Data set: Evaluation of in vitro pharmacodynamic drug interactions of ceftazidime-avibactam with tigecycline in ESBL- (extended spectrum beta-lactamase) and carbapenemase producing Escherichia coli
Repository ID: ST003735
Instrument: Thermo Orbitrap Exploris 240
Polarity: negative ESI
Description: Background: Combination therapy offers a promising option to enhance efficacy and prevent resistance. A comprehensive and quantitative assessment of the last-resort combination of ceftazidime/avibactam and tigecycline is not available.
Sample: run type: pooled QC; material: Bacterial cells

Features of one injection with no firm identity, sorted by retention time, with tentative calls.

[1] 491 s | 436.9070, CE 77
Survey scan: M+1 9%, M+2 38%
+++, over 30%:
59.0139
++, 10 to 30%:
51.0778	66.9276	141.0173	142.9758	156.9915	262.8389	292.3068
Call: Likely salt cluster ion: C5H7O14PNa5-. Confidence 0.85.

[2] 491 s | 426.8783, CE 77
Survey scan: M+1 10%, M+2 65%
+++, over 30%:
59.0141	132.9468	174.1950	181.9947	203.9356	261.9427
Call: Tentative composition C16H6BrCl2O5-. A better scan would help confirm this.

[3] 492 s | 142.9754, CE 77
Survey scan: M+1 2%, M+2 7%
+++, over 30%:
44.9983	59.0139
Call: Likely salt cluster ion: C3H4O4K-. Confidence 0.97.

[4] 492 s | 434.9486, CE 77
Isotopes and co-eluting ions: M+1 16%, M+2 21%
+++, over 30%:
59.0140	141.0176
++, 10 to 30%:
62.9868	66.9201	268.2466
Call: Likely salt cluster ion: C8H15O12PNaK2-. A better scan would help confirm this. Confidence 0.84.

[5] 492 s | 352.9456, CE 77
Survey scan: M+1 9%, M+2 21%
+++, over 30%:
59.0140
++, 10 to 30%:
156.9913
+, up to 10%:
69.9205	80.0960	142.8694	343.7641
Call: Likely salt cluster ion: C6H12O10PK2-. Confidence 0.94.

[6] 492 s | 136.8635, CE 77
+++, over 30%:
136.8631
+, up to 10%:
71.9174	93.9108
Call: Likely inorganic or metal-containing ion. A better scan would help confirm this. Confidence 0.72. The spectrum may be mixed.

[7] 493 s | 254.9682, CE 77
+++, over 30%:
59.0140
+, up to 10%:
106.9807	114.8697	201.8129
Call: Likely salt cluster ion: C6H9O6K2-. A better scan would help confirm this. Confidence 0.95. The spectrum may be mixed.

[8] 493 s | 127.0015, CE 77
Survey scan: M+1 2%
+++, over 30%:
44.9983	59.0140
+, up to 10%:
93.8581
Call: Likely salt cluster ion: C3H4O4Na-. A better scan would help confirm this. Confidence 0.95.
